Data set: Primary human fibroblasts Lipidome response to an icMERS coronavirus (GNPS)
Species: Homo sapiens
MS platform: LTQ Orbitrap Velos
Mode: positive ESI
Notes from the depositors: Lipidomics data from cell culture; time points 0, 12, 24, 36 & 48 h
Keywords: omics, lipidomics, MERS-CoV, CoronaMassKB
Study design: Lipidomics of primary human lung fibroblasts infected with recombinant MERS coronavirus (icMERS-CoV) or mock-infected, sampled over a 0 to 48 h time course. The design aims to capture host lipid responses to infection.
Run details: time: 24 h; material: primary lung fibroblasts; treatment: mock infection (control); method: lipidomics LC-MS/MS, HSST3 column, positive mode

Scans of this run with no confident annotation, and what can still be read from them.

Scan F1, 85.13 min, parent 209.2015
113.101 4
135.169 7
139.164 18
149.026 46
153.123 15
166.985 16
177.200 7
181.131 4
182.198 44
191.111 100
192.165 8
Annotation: Ion formula C13H25N2+; adduct and structure open. A better scan would help confirm this. Much of the strong signal is not assigned to this ion.

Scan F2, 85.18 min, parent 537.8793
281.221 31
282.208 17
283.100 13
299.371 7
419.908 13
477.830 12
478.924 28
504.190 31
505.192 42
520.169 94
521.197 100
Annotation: Likely inorganic or metal-containing ion. A better scan would help confirm this. Estimated probability 0.78.

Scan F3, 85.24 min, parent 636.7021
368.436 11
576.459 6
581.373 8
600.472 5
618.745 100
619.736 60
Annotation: Tentative composition C43H90NO+. A better scan would help confirm this.

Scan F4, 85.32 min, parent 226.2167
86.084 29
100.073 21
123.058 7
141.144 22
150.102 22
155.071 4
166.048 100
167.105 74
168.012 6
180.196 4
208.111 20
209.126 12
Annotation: Tentative composition C14H28NO+. This ion alone may not settle the call. Much of the strong signal is not assigned to this ion.

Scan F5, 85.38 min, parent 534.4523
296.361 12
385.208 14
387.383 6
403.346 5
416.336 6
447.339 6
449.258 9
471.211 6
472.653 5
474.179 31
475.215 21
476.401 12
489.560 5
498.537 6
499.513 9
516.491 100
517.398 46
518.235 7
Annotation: Tentative composition C33H60NO4+. A better scan would help confirm this.

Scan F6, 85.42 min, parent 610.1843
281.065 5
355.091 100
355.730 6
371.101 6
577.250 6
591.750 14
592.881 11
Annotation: Likely siloxane background ion. A better scan would help confirm this. Estimated probability 0.93.

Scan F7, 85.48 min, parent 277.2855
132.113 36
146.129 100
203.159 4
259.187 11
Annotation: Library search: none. Formula: undetermined.

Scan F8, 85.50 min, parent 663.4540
439.204 12 C26H32O4P+
495.266 100 C30H40O4P+
551.329 75 C34H48O4P+
607.391 23 C38H56O4P+ (loss of C4H8)
Annotation: Likely Tris(2,4-di-tert-butylphenyl)phosphate, CC(C)(C)c1ccc(OP(=O)(Oc2ccc(C(C)(C)C)cc2C(C)(C)C)Oc2ccc(C(C)(C)C)cc2C(C)(C)C)c(C(C)(C)C)c1 or a close isomer (C42H63O4P, [M+H]+). Likely class: Organic phosphoric acids and derivatives. Estimated probability 0.75.
Chance of each structure for C42H63O4P [M+H]+: Tris(2,4-di-tert-butylphenyl)phosphate, CC(C)(C)c1ccc(OP(=O)(Oc2ccc(C(C)(C)C)cc2C(C)(C)C)Oc2ccc(C(C)(C)C)cc2C(C)(C)C)c(C(C)(C)C)c1 (0.49) | tris(3,5-ditert-butylphenyl) phosphate, CC(C)(C)c1cc(OP(=O)(Oc2cc(C(C)(C)C)cc(C(C)(C)C)c2)Oc2cc(C(C)(C)C)cc(C(C)(C)C)c2)cc(C(C)(C)C)c1 (0.04) | not listed (0.47)

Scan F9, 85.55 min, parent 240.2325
100.112 11 C6H14N+
123.117 1 C9H15+
141.128 1 C9H17O+ (loss of C6H13N)
164.144 1
181.170 10
223.180 1
240.232 100 C15H30NO+ (precursor)
Annotation: Tentative composition C15H30NO+. Estimated probability 0.64.

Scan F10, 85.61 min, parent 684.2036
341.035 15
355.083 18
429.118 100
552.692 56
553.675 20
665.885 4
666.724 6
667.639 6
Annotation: Likely siloxane background ion. A better scan would help confirm this. Estimated probability 0.93.

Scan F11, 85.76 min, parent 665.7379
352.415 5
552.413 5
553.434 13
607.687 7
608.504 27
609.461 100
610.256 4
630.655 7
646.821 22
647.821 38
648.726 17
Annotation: Likely inorganic or metal-containing ion. A better scan would help confirm this. Estimated probability 0.55.

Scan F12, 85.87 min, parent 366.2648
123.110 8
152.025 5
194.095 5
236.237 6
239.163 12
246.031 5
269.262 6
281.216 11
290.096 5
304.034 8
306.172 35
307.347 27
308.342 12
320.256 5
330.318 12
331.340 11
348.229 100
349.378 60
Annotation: Tentative composition C21H36NO4+. A better scan would help confirm this.

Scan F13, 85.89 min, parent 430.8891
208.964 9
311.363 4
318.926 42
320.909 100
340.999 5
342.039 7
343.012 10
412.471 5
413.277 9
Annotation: Likely inorganic or metal-containing ion. A better scan would help confirm this. Estimated probability 0.78.

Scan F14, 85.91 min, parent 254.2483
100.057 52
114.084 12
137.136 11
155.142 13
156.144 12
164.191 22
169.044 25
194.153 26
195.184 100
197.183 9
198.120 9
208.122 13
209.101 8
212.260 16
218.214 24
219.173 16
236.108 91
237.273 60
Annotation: Tentative composition C16H32NO+. A better scan would help confirm this. Much of the strong signal is not assigned to this ion.

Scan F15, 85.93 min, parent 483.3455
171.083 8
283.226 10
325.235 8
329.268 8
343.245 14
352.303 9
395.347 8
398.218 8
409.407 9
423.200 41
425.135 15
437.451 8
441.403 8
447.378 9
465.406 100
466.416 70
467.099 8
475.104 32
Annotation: Tentative composition C29H48NaO4+. This ion alone may not settle the call.

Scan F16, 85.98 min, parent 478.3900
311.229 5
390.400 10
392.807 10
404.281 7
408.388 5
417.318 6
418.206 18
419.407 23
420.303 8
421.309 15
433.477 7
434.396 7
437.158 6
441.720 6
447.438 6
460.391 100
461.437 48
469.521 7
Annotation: Tentative composition C29H52NO4+. This ion alone may not settle the call. Much of the strong signal is not assigned to this ion.

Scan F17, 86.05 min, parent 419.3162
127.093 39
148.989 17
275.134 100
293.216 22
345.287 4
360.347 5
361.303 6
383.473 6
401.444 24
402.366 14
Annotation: Tentative composition C26H43O4+. A better scan would help confirm this. Much of the strong signal is not assigned to this ion.

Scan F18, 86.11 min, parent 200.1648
98.097 15 C6H12N+
116.107 84 C6H14NO+ (loss of C5H8O)
139.123 20
140.107 9 C8H14NO+ (loss of C3H8O)
140.127 9
158.118 100 C8H16NO2+ (loss of C3H6)
200.165 36 C11H22NO2+ (precursor)
Annotation: Likely formula C11H21NO2 ([M+H]+, ion C11H22NO2+). Estimated probability 0.74.

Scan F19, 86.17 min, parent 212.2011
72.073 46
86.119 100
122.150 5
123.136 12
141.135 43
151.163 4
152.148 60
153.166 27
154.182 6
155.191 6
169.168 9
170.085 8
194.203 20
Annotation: Tentative composition C13H26NO+. Much of the strong signal is not assigned to this ion.

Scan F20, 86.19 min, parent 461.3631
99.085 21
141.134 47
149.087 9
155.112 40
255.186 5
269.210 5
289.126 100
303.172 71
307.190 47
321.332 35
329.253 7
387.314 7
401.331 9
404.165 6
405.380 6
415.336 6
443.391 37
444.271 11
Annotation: Ion formula C29H49O4+; adduct and structure open. A better scan would help confirm this. Much of the strong signal is not assigned to this ion.

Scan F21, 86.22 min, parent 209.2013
100.112 5 C6H14N+
139.123 2 C8H15N2+ (loss of C5H10)
153.139 1 C9H17N2+ (loss of C4H8)
182.191 4 C12H24N+ (loss of HCN)
209.201 100 C13H25N2+ (precursor)
Annotation: Likely formula C13H24N2 ([M+H]+, ion C13H25N2+). Estimated probability 0.82.

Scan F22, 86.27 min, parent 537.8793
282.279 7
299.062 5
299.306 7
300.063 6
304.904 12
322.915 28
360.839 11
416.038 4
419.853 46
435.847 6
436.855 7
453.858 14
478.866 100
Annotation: Likely inorganic or metal-containing ion. Estimated probability 0.80.

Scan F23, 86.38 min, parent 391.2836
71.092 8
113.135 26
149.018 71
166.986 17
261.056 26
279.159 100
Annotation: Likely formula C24H38O4 ([M+H]+, ion C24H39O4+). Much of the strong signal is not assigned to this ion.

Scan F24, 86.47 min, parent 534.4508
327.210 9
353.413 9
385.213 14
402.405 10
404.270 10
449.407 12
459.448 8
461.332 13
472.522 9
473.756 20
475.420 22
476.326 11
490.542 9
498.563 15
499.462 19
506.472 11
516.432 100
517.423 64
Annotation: Tentative composition C33H60NO4+. A better scan would help confirm this.

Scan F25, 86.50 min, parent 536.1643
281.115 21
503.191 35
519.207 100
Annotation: Likely siloxane background ion. A better scan would help confirm this. Estimated probability 0.93.
